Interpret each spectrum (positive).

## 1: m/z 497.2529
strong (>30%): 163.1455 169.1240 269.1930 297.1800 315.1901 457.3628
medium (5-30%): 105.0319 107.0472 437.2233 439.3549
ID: Formula: undetermined. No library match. It comes off at 10.0 min.

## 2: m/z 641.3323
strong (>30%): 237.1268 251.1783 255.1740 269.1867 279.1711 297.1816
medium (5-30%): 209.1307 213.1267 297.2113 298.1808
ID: Formula: undetermined. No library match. It comes off at 10.0 min.

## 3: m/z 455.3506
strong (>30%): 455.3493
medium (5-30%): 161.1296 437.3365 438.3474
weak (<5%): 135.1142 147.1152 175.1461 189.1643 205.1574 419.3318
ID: The ion is C30H47O3+. It comes off at 10.1 min.

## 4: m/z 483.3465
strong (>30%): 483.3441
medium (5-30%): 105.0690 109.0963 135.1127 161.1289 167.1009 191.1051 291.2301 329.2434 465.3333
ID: The ion is C31H47O4+. It comes off at 10.1 min.

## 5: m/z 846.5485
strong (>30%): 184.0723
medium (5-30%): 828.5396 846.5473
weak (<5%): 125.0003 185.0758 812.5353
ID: Ion formula probably C44H81NO12P+. It comes off at 10.1 min.
Peak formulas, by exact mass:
- m/z 184.0723 C5H15NO4P+
- m/z 846.5473 C44H81NO12P+ (precursor)

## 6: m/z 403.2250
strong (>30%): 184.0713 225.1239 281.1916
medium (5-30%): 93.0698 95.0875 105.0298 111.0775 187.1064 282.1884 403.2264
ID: Low-mass fragments fit 93.0698 C7H9+. Formula: undetermined. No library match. It comes off at 10.2 min.

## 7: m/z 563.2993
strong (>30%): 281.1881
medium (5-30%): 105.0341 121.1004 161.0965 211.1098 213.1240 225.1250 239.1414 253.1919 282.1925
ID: Ion formula probably C34H43O7+. It comes off at 10.2 min.
Peak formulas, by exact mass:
- m/z 211.1098 C15H15O+
- m/z 225.1250 C16H17O+
- m/z 239.1414 C17H19O+
- m/z 281.1881 C20H25O+

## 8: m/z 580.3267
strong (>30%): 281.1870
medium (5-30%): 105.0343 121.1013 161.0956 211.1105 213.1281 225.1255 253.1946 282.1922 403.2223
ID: Ion formula probably C34H46NO7+. It comes off at 10.3 min.
Peak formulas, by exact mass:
- m/z 161.0956 C11H13O+
- m/z 211.1105 C15H15O+
- m/z 225.1255 C16H17O+
- m/z 253.1946 C19H25+
- m/z 281.1870 C20H25O+

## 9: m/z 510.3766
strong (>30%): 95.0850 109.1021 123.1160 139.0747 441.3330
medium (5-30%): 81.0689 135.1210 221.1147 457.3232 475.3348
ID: Low-mass fragments fit 139.0747 C8H11O2+, 123.1160 C9H15+, 95.0850 C7H11+, 81.0689 C6H9+. Formula: undetermined. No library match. It comes off at 10.3 min.

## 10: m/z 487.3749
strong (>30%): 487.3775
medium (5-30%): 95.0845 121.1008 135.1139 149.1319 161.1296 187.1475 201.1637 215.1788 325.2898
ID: Ion formula probably C31H51O4+. This scan alone may not settle the call. It comes off at 10.4 min.

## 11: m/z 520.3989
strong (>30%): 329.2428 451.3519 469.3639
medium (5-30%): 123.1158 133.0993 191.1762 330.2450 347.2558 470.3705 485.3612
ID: Ion formula probably C31H54NO5+. Much of the strong signal is not assigned to this ion. It comes off at 10.5 min.

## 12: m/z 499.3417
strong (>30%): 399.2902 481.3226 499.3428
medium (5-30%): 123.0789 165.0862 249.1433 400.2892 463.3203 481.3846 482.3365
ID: Formula: undetermined. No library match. It comes off at 10.5 min.

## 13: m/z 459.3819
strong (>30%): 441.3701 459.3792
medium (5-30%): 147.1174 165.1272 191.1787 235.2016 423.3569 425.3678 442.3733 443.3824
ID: Ion formula probably C30H51O3+. This ion alone may not settle the call. It comes off at 10.6 min.
Peak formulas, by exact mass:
- m/z 165.1272 C11H17O+
- m/z 191.1787 C14H23+
- m/z 441.3701 C30H49O2+ (loss of H2O)
- m/z 459.3792 C30H51O3+ (precursor)

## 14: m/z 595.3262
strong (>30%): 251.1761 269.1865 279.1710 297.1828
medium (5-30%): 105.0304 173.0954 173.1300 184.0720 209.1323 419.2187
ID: Ion formula probably C35H47O8+. Much of the strong signal is not assigned to this ion. It comes off at 10.6 min.

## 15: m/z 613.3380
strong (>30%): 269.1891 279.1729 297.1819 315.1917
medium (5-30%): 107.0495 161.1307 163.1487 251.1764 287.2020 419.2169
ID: Formula: undetermined. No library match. It comes off at 10.6 min.

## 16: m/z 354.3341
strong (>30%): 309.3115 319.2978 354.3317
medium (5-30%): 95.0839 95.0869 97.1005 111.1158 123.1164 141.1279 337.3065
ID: Neutral losses: NH3 to 337.3065, CH3NO to 309.3115. Low-mass fragments fit 123.1164 C9H15+, 111.1158 C8H15+, 97.1005 C7H13+. Formula: undetermined. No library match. It comes off at 10.6 min.

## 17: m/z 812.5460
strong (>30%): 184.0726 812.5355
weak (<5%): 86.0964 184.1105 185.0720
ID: Ion formula probably C44H79NO10P+. It comes off at 10.6 min.
Peak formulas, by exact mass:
- m/z 184.0726 C5H15NO4P+
- m/z 812.5355 C44H79NO10P+ (precursor)

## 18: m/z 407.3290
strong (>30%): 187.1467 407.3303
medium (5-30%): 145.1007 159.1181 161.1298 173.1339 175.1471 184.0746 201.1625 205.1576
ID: Low-mass fragments fit 145.1007 C11H13+. Formula: undetermined. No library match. It comes off at 10.7 min.

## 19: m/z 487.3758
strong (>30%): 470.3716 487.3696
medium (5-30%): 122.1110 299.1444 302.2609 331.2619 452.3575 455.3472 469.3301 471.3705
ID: Neutral losses: CH4O to 455.3472. Ranked ion formulas (unconfirmed): C31H51O4+ (score 0.19, explains 43%). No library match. It comes off at 10.7 min.

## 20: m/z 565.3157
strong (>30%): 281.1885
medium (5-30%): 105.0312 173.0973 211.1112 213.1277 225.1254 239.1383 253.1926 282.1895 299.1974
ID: Ion formula probably C34H45O7+. It comes off at 10.7 min.
Peak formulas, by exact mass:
- m/z 211.1112 C15H15O+
- m/z 225.1254 C16H17O+
- m/z 253.1926 C19H25+
- m/z 281.1885 C20H25O+
- m/z 299.1974 C20H27O2+

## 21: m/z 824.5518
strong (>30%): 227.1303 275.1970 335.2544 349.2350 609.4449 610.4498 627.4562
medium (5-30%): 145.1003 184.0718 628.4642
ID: Low-mass fragments fit 145.1003 C11H13+. Formula: undetermined. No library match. It comes off at 10.7 min.

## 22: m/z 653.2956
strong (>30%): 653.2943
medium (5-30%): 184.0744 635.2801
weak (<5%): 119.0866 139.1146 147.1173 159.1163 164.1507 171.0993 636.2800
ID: Neutral losses: H2O to 635.2801. Low-mass fragments fit 159.1163 C12H15+. Formula: undetermined. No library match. It comes off at 10.7 min.

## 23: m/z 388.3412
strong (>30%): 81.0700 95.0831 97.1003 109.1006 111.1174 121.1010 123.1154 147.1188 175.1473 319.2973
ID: Ranked ion formulas (unconfirmed): C22H46NO4+ (score 0.57, explains 51%). Under C22H46NO4+: peaks explained: 175.1473 C13H19+, 123.1154 C9H15+, 109.1006 C8H13+, 97.1003 C7H13+, 81.0700 C6H9+. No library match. It comes off at 10.8 min.

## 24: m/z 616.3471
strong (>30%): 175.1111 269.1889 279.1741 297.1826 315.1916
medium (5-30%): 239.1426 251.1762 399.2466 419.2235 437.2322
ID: Ion formula probably C34H50NO9+. It comes off at 10.8 min.
Peak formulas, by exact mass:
- m/z 175.1111 C12H15O+
- m/z 239.1426 C17H19O+
- m/z 269.1889 C19H25O+
- m/z 297.1826 C20H25O2+
- m/z 419.2235 C20H35O9+

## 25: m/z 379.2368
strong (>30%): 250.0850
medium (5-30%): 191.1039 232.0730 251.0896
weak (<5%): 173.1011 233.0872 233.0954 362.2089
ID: Ranked ion formulas (unconfirmed): C24H31N2O2+ (score 0.41, explains 35%). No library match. It comes off at 10.8 min.

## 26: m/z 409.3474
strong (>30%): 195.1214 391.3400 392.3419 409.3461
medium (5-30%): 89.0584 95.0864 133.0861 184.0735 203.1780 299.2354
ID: Low-mass fragments fit 89.0584 C4H9O2+. Commonly read as 89.0584 (polyethylene glycol unit), though other structures fit. Formula: undetermined. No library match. It comes off at 10.8 min.

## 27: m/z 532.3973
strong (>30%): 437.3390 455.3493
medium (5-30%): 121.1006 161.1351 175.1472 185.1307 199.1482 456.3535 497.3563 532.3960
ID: Ion formula probably C32H54NO5+. It comes off at 10.8 min.
Peak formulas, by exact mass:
- m/z 175.1472 C13H19+
- m/z 185.1307 C14H17+
- m/z 437.3390 C30H45O2+ (loss of C2H9NO3)
- m/z 455.3493 C30H47O3+ (loss of C2H7NO2)
- m/z 532.3960 C32H54NO5+ (precursor)

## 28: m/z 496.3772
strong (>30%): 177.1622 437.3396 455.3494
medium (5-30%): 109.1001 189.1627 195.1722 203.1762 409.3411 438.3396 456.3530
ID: Ion formula probably C32H50NO3+. It comes off at 10.8 min.
Peak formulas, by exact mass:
- m/z 109.1001 C8H13+
- m/z 177.1622 C13H21+
- m/z 189.1627 C14H21+
- m/z 195.1722 C13H23O+
- m/z 437.3396 C30H45O2+ (loss of C2H5NO)
- m/z 455.3494 C30H47O3+ (loss of C2H3N)

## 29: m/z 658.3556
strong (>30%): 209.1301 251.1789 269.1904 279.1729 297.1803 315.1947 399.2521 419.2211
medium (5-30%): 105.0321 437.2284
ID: Formula: undetermined. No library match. It comes off at 10.9 min.

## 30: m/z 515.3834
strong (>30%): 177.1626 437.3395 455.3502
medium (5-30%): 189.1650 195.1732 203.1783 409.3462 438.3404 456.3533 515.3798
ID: Ranked ion formulas (unconfirmed): C31H51N2O4+ (score 0.40, explains 62%). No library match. It comes off at 10.9 min.

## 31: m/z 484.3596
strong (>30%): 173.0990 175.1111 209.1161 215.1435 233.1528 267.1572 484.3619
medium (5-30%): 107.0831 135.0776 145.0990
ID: Formula: undetermined. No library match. It comes off at 10.9 min.

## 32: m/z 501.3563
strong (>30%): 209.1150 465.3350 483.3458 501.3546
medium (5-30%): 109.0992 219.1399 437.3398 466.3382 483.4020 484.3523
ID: Likely formula C31H48O5 ([M+H]+, ion C31H49O5+). It comes off at 10.9 min.
Peak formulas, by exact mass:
- m/z 209.1150 C12H17O3+
- m/z 437.3398 C30H45O2+ (loss of CH2O2 + H2O)
- m/z 465.3350 C31H45O3+ (loss of 2 H2O)
- m/z 483.3458 C31H47O4+ (loss of H2O)
- m/z 484.3523 C31H48O4+•
- m/z 501.3546 C31H49O5+ (precursor)

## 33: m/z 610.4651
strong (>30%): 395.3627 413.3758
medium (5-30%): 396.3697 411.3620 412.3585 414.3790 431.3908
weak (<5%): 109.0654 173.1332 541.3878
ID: Likely formula C35H60O7 ([M+NH4]+, ion C35H64NO7+). It comes off at 10.9 min.
Peak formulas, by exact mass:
- m/z 413.3758 C29H49O+

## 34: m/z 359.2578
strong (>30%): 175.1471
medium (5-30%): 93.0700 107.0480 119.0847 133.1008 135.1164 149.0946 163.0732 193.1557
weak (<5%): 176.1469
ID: Ion formula probably C23H35O3+. It comes off at 10.9 min.
Peak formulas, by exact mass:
- m/z 93.0700 C7H9+
- m/z 107.0480 C7H7O+
- m/z 119.0847 C9H11+
- m/z 133.1008 C10H13+
- m/z 135.1164 C10H15+
- m/z 149.0946 C10H13O+
- m/z 175.1471 C13H19+

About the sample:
Organism: Euphorbia acanthothamnos
Mass spectrometer: maXis
Setting: botanical garden greenhouse
Material: whole plant, pooled specimens
Method: LC-MS/MS reverse phase C18, ESI positive, qTOF maXis II
Extract: ethyl acetate then acetonitrile
Title: Metabolomic profiles of 43 Euphorbia species
